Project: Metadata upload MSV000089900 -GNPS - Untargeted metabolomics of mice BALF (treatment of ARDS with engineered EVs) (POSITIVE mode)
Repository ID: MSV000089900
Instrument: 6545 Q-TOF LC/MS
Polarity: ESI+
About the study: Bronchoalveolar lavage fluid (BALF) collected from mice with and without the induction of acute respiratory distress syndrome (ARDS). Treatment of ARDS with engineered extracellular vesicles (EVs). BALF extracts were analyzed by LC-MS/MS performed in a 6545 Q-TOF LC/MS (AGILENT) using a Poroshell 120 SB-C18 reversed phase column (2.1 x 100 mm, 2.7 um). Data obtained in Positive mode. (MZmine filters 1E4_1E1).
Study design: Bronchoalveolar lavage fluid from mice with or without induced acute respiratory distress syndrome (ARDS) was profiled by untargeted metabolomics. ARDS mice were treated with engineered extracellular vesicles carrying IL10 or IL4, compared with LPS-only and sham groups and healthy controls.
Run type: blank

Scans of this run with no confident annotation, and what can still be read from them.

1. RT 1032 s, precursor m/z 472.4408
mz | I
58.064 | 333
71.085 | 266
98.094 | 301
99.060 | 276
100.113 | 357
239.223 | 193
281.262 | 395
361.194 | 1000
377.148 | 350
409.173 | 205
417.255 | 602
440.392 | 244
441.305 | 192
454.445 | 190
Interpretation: No formula scored well. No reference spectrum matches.

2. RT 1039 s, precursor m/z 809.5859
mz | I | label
156.076 | 35 | 
184.077 | 57 | C12H10NO+
303.896 | 13 | 
367.214 | 9 | 
469.322 | 9 | 
497.079 | 5 | 
747.415 | 6 | 
763.509 | 8 | 
779.756 | 8 | 
780.542 | 10 | 
787.606 | 9 | 
800.951 | 26 | 
809.586 | 1000 | C45H82N2O8P+ precursor
Interpretation: Best ion formula, uncertain: C45H82N2O8P+.

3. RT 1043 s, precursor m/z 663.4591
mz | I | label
59.049 | 115 | C3H7O+
99.114 | 70 | 
127.110 | 122 | C8H15O+
305.227 | 134 | 
319.193 | 60 | 
371.291 | 99 | 
444.746 | 78 | 
495.266 | 1000 | C30H40O4P+
497.383 | 129 | C36H49O+
551.330 | 963 | C34H48O4P+
552.331 | 171 | 
599.414 | 73 | 
607.394 | 654 | C38H56O4P+
608.393 | 95 | 
Interpretation: Best ion formula, uncertain: C42H64O4P+. This scan alone may not settle the call.
Possible structures for C42H63O4P [M+H]+ (probability): 0.32 Tris(2,4-di-tert-butylphenyl)phosphate, CC(C)(C)c1ccc(OP(=O)(Oc2ccc(C(C)(C)C)cc2C(C)(C)C)Oc2ccc(C(C)(C)C)cc2C(C)(C)C)c(C(C)(C)C)c1 | 0.03 tris(2,6-ditert-butylphenyl) phosphate, CC(C)(C)c1cccc(C(C)(C)C)c1OP(=O)(Oc1c(C(C)(C)C)cccc1C(C)(C)C)Oc1c(C(C)(C)C)cccc1C(C)(C)C | 0.65 none of these
